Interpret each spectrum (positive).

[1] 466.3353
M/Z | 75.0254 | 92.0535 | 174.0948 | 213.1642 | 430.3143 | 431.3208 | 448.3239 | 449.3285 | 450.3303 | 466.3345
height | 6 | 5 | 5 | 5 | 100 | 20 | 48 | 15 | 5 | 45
ann | C3H7S+ | C3H10NS+ | C8H16NOS+ | C16H21+ | C27H44NOS+ (2 H2O lost) | C27H45NOS+• | C27H46NO2S+ (H2O lost) | - | - | C27H48NO3S+ (precursor)
ID: [M+H]+ of C27H47NO3S; a weak lead is CSCCNC(=O)CCC(C)C1CCC2C3CCC4CC(O)CCC4(C)C3CC(O)C12C or something close to it. Eluted at 7.0 min.
Ranked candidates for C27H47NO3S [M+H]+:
CSCCNC(=O)CCC(C)C1CCC2C3CCC4CC(O)CCC4(C)C3CC(O)C12C 41%
CSCCNC(=O)CCC(C)C1CCC2C3C(O)CC4CC(O)CCC4(C)C3CCC12C 21%
none of these 38%

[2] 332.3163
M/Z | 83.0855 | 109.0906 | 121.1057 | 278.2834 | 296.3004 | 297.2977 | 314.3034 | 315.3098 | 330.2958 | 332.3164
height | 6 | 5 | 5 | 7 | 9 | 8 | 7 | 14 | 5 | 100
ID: Tentative composition C19H42NO3+. Eluted at 7.1 min.

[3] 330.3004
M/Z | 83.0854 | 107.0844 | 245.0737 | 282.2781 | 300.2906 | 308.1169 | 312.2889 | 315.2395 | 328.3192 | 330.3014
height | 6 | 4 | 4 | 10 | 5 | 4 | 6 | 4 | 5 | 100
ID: Ion formula C19H40NO3+; adduct and structure open. Eluted at 7.2 min.

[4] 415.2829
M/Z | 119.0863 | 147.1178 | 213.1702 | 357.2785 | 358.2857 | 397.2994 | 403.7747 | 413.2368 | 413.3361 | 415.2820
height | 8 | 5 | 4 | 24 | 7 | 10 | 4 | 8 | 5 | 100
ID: Ion formula C24H40NaO4+; adduct and structure open. A better scan would help confirm this. Eluted at 7.0 min.

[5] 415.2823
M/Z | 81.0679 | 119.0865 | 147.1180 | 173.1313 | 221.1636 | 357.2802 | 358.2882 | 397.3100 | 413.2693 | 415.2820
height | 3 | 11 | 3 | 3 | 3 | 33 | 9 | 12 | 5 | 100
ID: Ion formula C24H40NaO4+; adduct and structure open. Eluted at 6.9 min.

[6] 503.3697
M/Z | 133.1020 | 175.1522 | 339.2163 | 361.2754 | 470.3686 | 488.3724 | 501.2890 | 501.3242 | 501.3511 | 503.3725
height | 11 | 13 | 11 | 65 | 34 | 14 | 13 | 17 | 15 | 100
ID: No formula scored well. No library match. Eluted at 7.1 min.

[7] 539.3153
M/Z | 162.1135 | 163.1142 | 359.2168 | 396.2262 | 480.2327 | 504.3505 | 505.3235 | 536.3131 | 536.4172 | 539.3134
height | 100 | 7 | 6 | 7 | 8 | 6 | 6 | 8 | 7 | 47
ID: No formula scored well. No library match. Eluted at 7.1 min.

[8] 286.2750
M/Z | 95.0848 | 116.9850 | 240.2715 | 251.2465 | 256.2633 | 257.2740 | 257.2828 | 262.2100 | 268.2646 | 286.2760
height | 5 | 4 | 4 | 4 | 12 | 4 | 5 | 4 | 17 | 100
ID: Neutral losses: H2O to 268.2646, CH2O to 256.2633. No formula scored well. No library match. Eluted at 6.9 min.

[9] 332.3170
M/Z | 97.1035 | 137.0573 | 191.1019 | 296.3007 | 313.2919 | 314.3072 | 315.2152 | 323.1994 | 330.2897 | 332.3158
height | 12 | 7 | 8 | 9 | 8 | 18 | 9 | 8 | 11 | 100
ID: Tentative composition C19H42NO3+. A better scan would help confirm this. Eluted at 7.1 min.

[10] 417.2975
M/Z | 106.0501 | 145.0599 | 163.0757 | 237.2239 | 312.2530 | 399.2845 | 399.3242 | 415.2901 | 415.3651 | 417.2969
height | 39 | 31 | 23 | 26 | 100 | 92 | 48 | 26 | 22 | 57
ann | C3H8NO3+ | C5H9N2O3+ | C10H11O2+ | - | C18H34NO3+ | C21H39N2O5+ (H2O lost) | - | - | - | C21H41N2O6+ (precursor)
ID: Likely formula C21H40N2O6 ([M+H]+, ion C21H41N2O6+). A better scan would help confirm this. Eluted at 7.2 min.
Ranked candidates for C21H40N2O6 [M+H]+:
CCCCCCCCCCCCCC(O)CC(=O)NCC(=O)NC(CO)C(=O)O (in silico) 10%
CC(C)CCCCCCCCCCC(O)CC(=O)NCC(=O)NC(CO)C(=O)O (in silico) 4%
none of these 86%

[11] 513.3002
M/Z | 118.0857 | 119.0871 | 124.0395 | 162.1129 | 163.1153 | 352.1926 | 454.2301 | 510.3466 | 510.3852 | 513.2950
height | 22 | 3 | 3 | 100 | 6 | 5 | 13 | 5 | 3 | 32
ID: Low-mass fragments fit 162.1129 C7H16NO3+, 118.0857 C5H12NO2+. No formula scored well. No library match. Eluted at 6.9 min.

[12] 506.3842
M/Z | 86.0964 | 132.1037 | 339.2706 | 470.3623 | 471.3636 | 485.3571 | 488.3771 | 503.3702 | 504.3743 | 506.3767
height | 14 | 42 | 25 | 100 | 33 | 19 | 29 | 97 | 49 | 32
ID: Likely formula C30H51NO5 ([M+H]+, ion C30H52NO5+). Much of the strong signal is not assigned to this ion. Eluted at 7.1 min.

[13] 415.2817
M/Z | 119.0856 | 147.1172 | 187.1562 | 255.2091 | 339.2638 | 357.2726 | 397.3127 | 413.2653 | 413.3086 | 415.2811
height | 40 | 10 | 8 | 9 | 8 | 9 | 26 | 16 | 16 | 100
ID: Likely formula C24H40O4 ([M+Na]+, ion C24H40NaO4+). Eluted at 7.0 min.

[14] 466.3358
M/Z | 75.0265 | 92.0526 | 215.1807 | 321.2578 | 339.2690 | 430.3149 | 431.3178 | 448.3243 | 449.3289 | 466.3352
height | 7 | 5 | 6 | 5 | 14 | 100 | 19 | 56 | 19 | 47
ann | C3H7S+ | C3H10NS+ | - | C24H33+ | C24H35O+ | C27H44NOS+ (2 H2O lost) | - | C27H46NO2S+ (H2O lost) | - | -
ID: [M+H]+ of C27H47NO3S; a weak lead is CSCCNC(=O)CCC(C)C1CCC2C3CCC4CC(O)CCC4(C)C3CC(O)C12C or something close to it. Eluted at 7.0 min.
Ranked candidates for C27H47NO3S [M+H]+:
CSCCNC(=O)CCC(C)C1CCC2C3CCC4CC(O)CCC4(C)C3CC(O)C12C 41%
CSCCNC(=O)CCC(C)C1CCC2C3C(O)CC4CC(O)CCC4(C)C3CCC12C 21%
none of these 38%

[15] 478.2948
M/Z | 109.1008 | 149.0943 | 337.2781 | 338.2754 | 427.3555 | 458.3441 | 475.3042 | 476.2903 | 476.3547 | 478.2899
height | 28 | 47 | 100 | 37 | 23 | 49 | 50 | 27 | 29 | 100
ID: Ion formula C23H45NO7P+; adduct and structure open. A better scan would help confirm this. Much of the strong signal is not assigned to this ion. Eluted at 7.2 min.

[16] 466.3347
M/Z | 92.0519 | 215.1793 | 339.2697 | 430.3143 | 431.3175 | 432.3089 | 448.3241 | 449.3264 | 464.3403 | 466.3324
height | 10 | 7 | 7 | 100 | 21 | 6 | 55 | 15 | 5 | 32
ann | C3H10NS+ | C16H23+ | - | C27H44NOS+ (2 H2O lost) | - | - | C27H46NO2S+ (H2O lost) | - | - | C27H48NO3S+ (precursor)
ID: [M+H]+ of C27H47NO3S; a weak lead is CSCCNC(=O)CCC(C)C1CCC2C3CCC4CC(O)CCC4(C)C3CC(O)C12C or something close to it. Eluted at 7.0 min.
Ranked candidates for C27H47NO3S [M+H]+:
CSCCNC(=O)CCC(C)C1CCC2C3CCC4CC(O)CCC4(C)C3CC(O)C12C 41%
CSCCNC(=O)CCC(C)C1CCC2C3C(O)CC4CC(O)CCC4(C)C3CCC12C 21%
none of these 38%

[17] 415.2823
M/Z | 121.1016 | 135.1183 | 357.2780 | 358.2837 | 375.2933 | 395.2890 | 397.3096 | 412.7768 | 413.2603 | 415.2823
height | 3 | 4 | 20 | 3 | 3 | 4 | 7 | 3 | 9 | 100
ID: [M+Na]+ of C24H40O4; a weak lead is Deoxycholic acid, CC(CCC(=O)O)C1CCC2C3CCC4CC(O)CCC4(C)C3CC(O)C12C or something close to it. Eluted at 6.9 min.

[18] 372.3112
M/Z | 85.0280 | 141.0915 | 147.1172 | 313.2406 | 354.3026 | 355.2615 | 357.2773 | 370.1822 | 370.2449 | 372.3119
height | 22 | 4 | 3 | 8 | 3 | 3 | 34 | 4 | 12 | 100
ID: Tentative composition C21H42NO4+. Eluted at 7.1 min.

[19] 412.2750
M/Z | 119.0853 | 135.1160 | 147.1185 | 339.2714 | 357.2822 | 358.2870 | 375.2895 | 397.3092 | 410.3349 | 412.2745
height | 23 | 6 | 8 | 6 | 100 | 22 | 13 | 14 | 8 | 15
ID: Low-mass fragments fit 135.1160 C10H15+, 119.0853 C9H11+. No formula scored well. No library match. Eluted at 6.8 min.

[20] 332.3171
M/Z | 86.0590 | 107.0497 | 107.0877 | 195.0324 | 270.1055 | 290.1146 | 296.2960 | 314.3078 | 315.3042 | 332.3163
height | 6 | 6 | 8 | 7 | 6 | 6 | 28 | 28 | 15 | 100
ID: Ion formula C19H42NO3+; adduct and structure open. A better scan would help confirm this. Eluted at 7.0 min.

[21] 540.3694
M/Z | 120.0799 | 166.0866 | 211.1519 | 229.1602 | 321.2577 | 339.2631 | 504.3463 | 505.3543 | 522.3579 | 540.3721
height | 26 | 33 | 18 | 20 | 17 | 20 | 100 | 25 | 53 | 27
ann | C8H10N+ | C9H12NO2+ | - | - | C24H33+ | - | C33H46NO3+ (2 H2O lost) | C33H47NO3+• | C33H48NO4+ (H2O lost) | C33H50NO5+ (precursor)
ID: [M+H]+ of C33H49NO5; a weak lead is Phe-DCA, CC(CCC(=O)NC(Cc1ccccc1)C(=O)O)C1CCC2C3CCC4CC(O)CCC4(C)C3CC(O)C12C or something close to it. Eluted at 7.2 min.
Ranked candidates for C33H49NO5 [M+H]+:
Phenylalanine conjugated chenodeoxycholic acid, CC(CCC(=O)NC(Cc1ccccc1)C(=O)O)C1CCC2C3C(O)CC4CC(O)CCC4(C)C3CCC12C 5%
COC(=O)C(NC(=O)CCC(C)C1CCC2C3CCC4CC(O)CCC4(C)C3CC(O)C12C)c1ccccc1 4%
Phe-DCA, CC(CCC(=O)NC(Cc1ccccc1)C(=O)O)C1CCC2C3CCC4CC(O)CCC4(C)C3CC(O)C12C 3%
none of these 88%

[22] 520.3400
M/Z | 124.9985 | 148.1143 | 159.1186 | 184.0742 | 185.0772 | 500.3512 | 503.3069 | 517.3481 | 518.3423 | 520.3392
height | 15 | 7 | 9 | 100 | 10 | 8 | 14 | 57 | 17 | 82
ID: Ion formula C26H51NO7P+; adduct and structure open. Eluted at 7.1 min.

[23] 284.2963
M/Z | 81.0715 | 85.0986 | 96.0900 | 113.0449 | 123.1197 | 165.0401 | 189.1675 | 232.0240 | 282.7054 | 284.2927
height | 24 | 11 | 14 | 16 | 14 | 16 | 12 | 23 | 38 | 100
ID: No formula scored well. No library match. Eluted at 7.2 min.

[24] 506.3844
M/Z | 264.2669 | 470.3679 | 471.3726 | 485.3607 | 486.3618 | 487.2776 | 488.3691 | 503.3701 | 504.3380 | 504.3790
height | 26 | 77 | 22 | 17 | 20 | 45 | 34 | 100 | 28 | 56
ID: Tentative composition C30H52NO5+. Much of the strong signal is not assigned to this ion. Eluted at 7.2 min.

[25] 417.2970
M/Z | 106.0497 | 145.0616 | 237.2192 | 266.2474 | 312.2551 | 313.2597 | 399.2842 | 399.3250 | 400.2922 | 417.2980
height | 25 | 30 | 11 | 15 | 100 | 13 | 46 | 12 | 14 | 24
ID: Tentative composition C21H41N2O6+. A better scan would help confirm this. Eluted at 7.2 min.

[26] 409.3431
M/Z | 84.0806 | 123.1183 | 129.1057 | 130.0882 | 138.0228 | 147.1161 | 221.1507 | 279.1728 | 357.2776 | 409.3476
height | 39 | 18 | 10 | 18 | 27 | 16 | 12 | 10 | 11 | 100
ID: Low-mass fragments fit 147.1161 C11H15+, 84.0806 C5H10N+. Often a marker: 84.0806 (lysine or pipecolate immonium); isomers are possible. No formula scored well. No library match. Eluted at 7.0 min.

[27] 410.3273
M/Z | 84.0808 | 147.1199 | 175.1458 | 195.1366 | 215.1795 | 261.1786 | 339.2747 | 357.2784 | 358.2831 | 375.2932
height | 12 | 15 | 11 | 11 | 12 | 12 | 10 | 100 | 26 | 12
ann | - | - | - | - | C16H23+ | - | - | C24H37O2+ (2 H2O + NH3 lost) | - | -
ID: [M+NH4]+ of C24H40O4; a weak lead is ChenoDeoxyCholic acid, CC(CCC(=O)O)C1CCC2C3C(O)CC4CC(O)CCC4(C)C3CCC12C or something close to it. Eluted at 6.9 min.
Ranked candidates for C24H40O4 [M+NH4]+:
ChenoDeoxyCholic acid, CC(CCC(=O)O)C1CCC2C3C(O)CC4CC(O)CCC4(C)C3CCC12C 8%
Hyodeoxycholic acid, CC(CCC(=O)O)C1CCC2C3CC(O)C4CC(O)CCC4(C)C3CCC12C 7%
Deoxycholic acid, CC(CCC(=O)O)C1CCC2C3CCC4CC(O)CCC4(C)C3CC(O)C12C 3%
Isodeoxycholic acid, CC(CCC(=O)O)C1CCC2C3C(O)CC4CCCCC4(C)C3CC(O)C12C 3%
none of these 79%

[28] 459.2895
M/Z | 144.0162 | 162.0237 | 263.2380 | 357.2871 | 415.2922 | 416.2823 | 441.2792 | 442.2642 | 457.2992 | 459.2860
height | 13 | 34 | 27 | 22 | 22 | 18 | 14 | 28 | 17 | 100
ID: Neutral losses: H2O to 441.2792, HNCO to 416.2823. No formula scored well. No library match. Eluted at 7.0 min.

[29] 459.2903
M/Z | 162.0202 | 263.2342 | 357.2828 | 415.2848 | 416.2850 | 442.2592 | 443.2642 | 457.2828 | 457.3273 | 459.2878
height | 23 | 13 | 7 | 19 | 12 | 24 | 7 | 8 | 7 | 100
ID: Neutral losses: HNCO to 416.2850. No formula scored well. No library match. Eluted at 7.0 min.

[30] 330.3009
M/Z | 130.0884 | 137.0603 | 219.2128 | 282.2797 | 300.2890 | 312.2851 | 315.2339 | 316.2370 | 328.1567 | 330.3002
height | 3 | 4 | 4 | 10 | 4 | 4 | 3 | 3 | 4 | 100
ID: Ion formula C19H40NO3+; adduct and structure open. Eluted at 7.2 min.

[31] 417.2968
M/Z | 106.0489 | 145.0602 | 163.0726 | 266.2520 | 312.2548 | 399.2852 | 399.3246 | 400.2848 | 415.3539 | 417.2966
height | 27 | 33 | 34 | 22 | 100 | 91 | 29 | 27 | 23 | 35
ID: Tentative composition C21H41N2O6+. A better scan would help confirm this. Eluted at 7.2 min.

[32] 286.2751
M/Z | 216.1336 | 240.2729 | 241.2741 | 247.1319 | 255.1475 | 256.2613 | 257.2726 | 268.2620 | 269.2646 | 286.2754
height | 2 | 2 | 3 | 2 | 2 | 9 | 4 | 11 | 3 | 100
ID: Tentative composition C17H36NO2+. Eluted at 6.8 min.

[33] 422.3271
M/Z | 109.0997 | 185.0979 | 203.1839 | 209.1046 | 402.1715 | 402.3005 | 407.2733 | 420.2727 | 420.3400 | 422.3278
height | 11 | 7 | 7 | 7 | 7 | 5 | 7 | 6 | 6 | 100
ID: Ion formula C25H44NO4+; adduct and structure open. A better scan would help confirm this. Eluted at 7.2 min.

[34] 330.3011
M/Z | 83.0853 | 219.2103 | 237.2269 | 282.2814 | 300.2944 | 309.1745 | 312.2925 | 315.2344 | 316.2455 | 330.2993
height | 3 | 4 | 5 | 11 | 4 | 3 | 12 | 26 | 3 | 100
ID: Ion formula C19H40NO3+; adduct and structure open. A better scan would help confirm this. Eluted at 7.1 min.

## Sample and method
Source: Mus musculus
MS platform: maXis
Preparation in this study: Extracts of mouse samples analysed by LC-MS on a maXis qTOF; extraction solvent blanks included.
Run details: genotype: Cd8a knockout; model: STAM
Study: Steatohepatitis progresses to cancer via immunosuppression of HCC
